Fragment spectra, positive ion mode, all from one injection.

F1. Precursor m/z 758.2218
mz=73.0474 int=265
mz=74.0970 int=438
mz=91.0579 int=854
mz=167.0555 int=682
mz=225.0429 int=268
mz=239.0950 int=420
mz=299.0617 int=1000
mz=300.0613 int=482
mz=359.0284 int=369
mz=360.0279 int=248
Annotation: Likely siloxane background ion. RT 2086 s.

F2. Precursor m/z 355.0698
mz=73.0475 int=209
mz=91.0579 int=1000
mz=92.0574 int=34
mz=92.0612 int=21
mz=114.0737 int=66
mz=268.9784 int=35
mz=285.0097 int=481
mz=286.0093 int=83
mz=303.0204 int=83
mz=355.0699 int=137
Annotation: Likely siloxane background ion. RT 2052 s.

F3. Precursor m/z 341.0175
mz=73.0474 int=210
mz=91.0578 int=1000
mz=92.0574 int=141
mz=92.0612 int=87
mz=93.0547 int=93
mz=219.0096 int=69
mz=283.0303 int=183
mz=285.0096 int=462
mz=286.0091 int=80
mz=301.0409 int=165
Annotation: Likely metal adduct ion. RT 2353 s.

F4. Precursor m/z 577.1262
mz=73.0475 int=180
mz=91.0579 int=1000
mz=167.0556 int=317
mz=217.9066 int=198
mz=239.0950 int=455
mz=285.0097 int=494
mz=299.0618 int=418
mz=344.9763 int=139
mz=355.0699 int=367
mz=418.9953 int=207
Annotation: Likely siloxane background ion. RT 2284 s.

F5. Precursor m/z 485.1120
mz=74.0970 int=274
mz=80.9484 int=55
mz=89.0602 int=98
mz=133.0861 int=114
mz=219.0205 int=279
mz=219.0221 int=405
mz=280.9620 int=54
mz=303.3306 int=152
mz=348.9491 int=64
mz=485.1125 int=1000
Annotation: No formula scored well. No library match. RT 2201 s.

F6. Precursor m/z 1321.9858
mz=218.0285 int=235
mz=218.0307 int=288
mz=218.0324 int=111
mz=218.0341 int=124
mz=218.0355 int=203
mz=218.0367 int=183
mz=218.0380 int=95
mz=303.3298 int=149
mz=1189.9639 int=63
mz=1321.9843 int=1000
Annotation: No formula scored well. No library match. RT 2265 s.

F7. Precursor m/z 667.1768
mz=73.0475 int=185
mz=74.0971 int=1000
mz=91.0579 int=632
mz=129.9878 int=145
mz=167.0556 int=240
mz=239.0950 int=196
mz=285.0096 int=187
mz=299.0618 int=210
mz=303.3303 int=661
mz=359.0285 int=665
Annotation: No formula scored well. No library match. RT 2034 s.

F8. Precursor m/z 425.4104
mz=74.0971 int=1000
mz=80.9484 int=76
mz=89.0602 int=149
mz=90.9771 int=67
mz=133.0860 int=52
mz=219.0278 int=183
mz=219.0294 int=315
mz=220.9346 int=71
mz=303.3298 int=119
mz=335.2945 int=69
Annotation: No formula scored well. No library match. RT 2149 s.

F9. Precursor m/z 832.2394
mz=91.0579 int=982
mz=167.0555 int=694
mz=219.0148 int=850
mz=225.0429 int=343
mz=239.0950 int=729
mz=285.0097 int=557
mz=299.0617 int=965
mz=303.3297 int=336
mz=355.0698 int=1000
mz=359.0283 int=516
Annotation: No formula scored well. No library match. RT 2215 s.

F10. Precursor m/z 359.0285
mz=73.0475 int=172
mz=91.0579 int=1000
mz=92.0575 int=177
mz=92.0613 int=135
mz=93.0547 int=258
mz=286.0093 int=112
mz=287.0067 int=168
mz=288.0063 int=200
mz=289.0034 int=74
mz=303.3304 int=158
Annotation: No formula scored well. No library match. RT 2228 s.

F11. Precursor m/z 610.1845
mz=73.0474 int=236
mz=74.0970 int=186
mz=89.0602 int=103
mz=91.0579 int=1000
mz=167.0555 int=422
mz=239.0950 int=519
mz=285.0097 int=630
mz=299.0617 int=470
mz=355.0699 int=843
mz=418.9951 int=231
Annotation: Likely siloxane background ion. RT 2101 s.

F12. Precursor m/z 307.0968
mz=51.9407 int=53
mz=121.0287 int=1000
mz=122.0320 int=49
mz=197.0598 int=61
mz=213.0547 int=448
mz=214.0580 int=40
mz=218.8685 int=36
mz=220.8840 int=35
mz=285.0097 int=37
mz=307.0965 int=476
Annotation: Formula candidates: C19H15O4+ (50% of fragment height). The first would be C19H14O4 as [M+H]+. Under C19H15O4+: fragment formulas: 213.0547 C13H9O3+, 197.0598 C13H9O2+, 121.0287 C7H5O2+. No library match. RT 2258 s.

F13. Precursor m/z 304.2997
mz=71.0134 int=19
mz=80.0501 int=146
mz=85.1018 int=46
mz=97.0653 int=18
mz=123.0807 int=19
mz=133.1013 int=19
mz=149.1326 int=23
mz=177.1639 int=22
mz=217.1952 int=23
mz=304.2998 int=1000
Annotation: Tentatively Cetylpyridinium, CCCCCCCCCCCCCCCC[n+]1ccccc1 or a related isomer (C21H38N, [M]+). Likely class: Pyridines and derivatives. RT 2052 s.
Assigned peaks: 304.2998: precursor; 217.1952: C16H25+; 177.1639: C13H21+; 149.1326: C11H17+; 133.1013: C10H13+; 85.1018: C6H13+; 80.0501: C5H6N+
Chance of each structure for C21H38N [M]+: Cetylpyridinium, CCCCCCCCCCCCCCCC[n+]1ccccc1, p=0.58; none of these, p=0.42

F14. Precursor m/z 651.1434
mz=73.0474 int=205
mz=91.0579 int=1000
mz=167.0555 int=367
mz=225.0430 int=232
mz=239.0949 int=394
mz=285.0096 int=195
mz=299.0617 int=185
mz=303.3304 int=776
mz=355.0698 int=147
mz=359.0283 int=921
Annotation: Likely siloxane background ion. RT 2209 s.

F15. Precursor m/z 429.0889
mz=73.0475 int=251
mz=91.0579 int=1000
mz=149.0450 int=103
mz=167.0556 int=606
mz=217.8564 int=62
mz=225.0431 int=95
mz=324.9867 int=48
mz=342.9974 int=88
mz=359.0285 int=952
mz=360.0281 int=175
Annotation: Likely siloxane background ion. RT 2057 s.

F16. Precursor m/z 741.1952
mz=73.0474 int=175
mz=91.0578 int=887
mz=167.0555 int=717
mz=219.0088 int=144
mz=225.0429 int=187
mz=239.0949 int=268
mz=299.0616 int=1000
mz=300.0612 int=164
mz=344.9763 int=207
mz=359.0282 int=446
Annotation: Likely siloxane background ion. RT 2250 s.

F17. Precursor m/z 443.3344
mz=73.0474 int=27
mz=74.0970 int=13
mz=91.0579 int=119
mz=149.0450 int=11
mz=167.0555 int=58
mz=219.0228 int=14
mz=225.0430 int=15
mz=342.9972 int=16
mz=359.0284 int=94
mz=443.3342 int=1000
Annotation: Likely siloxane background ion. RT 2129 s.

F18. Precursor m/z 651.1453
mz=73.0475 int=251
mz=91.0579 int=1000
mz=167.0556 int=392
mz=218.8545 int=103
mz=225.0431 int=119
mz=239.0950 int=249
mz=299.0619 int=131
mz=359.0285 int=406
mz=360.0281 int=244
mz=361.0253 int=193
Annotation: Likely siloxane background ion. RT 2243 s.

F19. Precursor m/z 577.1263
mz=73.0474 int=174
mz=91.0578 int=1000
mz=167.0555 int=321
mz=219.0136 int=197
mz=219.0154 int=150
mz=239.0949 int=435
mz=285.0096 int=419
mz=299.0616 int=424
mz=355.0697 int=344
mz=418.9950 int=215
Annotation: Likely siloxane background ion. RT 2247 s.

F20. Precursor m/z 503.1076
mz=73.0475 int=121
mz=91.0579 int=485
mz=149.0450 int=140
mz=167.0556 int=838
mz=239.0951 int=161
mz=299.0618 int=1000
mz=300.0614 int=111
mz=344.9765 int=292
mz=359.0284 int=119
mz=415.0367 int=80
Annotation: Likely siloxane background ion. RT 2225 s.

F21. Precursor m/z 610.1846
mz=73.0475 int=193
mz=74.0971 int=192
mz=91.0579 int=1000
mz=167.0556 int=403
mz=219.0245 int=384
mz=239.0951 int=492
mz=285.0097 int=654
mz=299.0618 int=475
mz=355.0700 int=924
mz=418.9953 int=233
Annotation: Likely siloxane background ion. RT 2188 s.

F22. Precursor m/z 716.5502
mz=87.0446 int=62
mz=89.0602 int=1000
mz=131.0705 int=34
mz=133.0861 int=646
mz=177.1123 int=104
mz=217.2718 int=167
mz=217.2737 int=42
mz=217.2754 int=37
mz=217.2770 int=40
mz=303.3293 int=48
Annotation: C36H78NO12+; most likely C36H74O12 as [M+NH4]+. No structure assigned. Likely class: Organooxygen compounds. RT 2205 s.
Assigned peaks: 177.1123: C8H17O4+; 133.0861: C6H13O3+; 89.0602: C4H9O2+; 87.0446: C4H7O2+
Chance of each structure for C36H74O12 [M+NH4]+: CCCCCCCCCCCCCCOCCOCCOCCOCCOCCOCCOCCOCCOCCOCCOCCO, p=0.46; none of these, p=0.54

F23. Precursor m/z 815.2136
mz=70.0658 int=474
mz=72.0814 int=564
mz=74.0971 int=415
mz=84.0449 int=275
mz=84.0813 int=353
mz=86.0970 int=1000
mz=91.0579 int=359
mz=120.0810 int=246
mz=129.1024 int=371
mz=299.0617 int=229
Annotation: Likely siloxane background ion. This scan alone may not settle the call. RT 2270 s.

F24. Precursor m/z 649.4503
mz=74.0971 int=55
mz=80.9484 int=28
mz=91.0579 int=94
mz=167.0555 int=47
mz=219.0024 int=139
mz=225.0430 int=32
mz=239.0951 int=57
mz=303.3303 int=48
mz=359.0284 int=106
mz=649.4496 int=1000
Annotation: The ion is C32H66NaO11+. Another ion of the same compound would help confirm this. RT 2035 s.

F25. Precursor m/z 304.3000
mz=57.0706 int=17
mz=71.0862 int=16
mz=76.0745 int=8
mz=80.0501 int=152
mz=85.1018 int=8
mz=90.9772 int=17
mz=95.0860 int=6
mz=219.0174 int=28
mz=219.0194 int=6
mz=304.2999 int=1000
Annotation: [M]+ of C21H38N; probably Cetylpyridinium, CCCCCCCCCCCCCCCC[n+]1ccccc1 or a near isomer. Likely class: Pyridines and derivatives. RT 2170 s.
Assigned peaks: 304.2999: precursor; 95.0860: C7H11+; 85.1018: C6H13+; 80.0501: C5H6N+; 71.0862: C5H11+; 57.0706: C4H9+
Chance of each structure for C21H38N [M]+: Cetylpyridinium, CCCCCCCCCCCCCCCC[n+]1ccccc1, p=0.39; 1-[(4S)-4-methylpentadecyl]pyridin-1-ium, CCCCCCCCCCCC(C)CCC[n+]1ccccc1, p=0.03; none of these, p=0.58

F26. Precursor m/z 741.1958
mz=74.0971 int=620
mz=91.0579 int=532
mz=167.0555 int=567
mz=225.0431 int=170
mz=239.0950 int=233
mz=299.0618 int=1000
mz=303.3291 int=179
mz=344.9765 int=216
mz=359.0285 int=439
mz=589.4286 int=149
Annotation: Likely siloxane background ion. RT 2161 s.

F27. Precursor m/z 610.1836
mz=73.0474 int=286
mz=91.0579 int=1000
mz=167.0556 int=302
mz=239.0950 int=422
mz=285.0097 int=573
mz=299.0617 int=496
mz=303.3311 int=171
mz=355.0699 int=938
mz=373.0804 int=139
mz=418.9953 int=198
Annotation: Likely siloxane background ion. RT 2219 s.

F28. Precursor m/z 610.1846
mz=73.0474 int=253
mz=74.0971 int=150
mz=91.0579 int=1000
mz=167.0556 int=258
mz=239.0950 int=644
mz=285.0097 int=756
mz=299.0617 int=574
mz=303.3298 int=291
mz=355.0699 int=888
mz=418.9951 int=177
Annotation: Likely siloxane background ion. RT 2156 s.

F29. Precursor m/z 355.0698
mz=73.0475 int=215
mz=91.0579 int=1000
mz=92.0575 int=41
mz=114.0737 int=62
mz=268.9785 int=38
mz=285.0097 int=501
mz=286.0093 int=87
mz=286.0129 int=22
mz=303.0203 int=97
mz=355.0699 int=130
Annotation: Likely siloxane background ion. RT 2118 s.

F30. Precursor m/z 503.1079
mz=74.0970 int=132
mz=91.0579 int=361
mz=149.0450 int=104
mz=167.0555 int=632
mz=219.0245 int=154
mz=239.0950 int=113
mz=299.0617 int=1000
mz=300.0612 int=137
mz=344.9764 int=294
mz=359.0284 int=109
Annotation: Likely siloxane background ion. RT 2163 s.

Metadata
Acquired on: Q Exactive HF
Run type: blank
Study: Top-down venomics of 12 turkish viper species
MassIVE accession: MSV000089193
